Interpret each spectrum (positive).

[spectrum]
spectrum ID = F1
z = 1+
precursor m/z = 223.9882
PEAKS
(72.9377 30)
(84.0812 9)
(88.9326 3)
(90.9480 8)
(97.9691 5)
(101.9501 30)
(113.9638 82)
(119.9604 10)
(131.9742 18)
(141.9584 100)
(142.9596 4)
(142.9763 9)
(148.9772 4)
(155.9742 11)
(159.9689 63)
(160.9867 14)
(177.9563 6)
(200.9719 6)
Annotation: Likely inorganic or metal-containing ion. (p = 0.80). Elutes at 312 s.

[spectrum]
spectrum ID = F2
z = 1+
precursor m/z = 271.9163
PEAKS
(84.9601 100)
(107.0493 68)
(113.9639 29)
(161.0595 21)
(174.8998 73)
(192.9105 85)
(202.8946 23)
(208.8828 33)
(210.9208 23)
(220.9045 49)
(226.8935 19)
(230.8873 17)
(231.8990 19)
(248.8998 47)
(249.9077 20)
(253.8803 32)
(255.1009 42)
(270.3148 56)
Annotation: Likely inorganic or metal-containing ion. (p = 0.80). Elutes at 315 s.

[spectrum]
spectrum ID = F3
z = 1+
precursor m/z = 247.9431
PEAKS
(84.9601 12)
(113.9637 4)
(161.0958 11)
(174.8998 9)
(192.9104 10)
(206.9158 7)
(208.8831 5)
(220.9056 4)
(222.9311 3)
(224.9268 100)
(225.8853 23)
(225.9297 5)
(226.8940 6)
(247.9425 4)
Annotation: Likely inorganic or metal-containing ion. (p = 0.80). Elutes at 316 s.

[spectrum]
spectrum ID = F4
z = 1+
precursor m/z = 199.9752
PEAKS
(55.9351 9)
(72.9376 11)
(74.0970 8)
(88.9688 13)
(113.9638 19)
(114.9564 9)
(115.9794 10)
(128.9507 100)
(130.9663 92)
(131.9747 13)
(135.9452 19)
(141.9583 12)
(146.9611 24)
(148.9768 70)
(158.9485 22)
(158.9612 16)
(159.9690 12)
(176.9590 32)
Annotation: Likely inorganic or metal-containing ion. (p = 0.80). Elutes at 317 s.

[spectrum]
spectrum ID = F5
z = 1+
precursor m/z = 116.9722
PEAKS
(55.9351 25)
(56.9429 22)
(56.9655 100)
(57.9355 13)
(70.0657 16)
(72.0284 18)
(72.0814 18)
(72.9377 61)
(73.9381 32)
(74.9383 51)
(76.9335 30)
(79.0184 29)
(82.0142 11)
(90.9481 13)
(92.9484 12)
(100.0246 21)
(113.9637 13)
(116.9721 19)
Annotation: No confident formula. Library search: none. Elutes at 318 s.

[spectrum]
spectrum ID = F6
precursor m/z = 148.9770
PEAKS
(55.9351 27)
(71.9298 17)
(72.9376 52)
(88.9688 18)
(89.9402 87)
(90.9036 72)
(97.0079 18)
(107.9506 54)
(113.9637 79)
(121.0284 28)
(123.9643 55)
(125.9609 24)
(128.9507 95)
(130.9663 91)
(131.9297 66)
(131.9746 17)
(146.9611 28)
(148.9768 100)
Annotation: Likely inorganic or metal-containing ion. (p = 0.80). Elutes at 320 s.

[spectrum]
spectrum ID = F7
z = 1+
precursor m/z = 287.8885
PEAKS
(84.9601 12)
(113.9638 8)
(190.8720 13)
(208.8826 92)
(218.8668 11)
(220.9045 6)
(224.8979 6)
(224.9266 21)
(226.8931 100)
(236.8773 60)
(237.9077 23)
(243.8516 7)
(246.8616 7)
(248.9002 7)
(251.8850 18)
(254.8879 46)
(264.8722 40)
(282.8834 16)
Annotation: Likely inorganic or metal-containing ion. (p = 0.80). Elutes at 320 s.

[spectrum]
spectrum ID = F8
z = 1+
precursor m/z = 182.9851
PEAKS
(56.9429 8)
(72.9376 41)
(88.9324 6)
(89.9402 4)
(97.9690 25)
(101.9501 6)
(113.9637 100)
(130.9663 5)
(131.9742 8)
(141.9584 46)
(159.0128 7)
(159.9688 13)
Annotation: Likely inorganic or metal-containing ion. (p = 0.80). Elutes at 321 s.

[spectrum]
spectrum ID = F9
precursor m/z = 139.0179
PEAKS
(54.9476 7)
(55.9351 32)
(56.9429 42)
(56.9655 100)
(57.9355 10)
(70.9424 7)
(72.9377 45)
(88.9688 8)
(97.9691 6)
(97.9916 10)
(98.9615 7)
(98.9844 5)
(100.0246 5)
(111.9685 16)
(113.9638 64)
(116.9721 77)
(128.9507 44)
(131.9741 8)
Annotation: Likely inorganic or metal-containing ion. (p = 0.80). Elutes at 321 s.

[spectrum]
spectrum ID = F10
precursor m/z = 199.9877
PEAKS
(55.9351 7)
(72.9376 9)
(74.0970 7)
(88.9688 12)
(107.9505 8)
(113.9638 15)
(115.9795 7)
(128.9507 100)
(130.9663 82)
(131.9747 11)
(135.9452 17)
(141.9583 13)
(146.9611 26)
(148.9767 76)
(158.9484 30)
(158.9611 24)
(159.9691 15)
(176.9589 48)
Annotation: Likely inorganic or metal-containing ion. (p = 0.80). Elutes at 323 s.

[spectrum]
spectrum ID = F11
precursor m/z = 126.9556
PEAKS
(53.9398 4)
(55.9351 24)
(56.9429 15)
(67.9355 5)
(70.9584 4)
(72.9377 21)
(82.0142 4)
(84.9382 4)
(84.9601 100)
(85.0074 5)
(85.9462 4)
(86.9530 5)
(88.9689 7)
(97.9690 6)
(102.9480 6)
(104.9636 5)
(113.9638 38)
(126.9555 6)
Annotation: Likely inorganic or metal-containing ion. (p = 0.80). Elutes at 323 s.

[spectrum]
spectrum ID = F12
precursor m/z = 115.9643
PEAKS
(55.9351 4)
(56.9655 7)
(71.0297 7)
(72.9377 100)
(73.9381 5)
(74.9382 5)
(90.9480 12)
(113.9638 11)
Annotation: Likely inorganic or metal-containing ion. (p = 0.80). Elutes at 324 s.

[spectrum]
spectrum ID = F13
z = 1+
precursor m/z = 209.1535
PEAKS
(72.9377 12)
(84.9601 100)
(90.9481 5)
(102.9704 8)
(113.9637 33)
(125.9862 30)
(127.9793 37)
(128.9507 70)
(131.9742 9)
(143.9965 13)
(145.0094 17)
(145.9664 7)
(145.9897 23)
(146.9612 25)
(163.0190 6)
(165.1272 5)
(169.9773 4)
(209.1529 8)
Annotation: Best ion formula, uncertain: C13H21O2+. This spectrum alone may not be enough to confirm it. Some main peaks are unassigned, so the spectrum may be mixed. Elutes at 325 s.

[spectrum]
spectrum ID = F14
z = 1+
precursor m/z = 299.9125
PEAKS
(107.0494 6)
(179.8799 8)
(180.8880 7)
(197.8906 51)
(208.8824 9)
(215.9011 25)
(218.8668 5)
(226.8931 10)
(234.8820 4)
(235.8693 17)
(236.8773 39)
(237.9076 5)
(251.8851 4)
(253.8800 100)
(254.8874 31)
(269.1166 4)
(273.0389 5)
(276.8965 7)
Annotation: Likely inorganic or metal-containing ion. (p = 0.80). Elutes at 325 s.

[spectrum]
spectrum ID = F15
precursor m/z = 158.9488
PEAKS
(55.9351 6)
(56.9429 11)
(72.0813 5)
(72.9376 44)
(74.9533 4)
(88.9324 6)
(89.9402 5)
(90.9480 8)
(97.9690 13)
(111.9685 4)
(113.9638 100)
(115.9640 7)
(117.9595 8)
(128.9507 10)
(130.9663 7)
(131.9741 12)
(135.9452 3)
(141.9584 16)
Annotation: Likely inorganic or metal-containing ion. (p = 0.80). Elutes at 325 s.

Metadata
Source: Nelumbo nucifera
MS platform: Q Exactive
Study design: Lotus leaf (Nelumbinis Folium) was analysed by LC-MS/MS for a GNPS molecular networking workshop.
Material: leaf
Method: Q Exactive
Data set: Workshop molecular network
Accession: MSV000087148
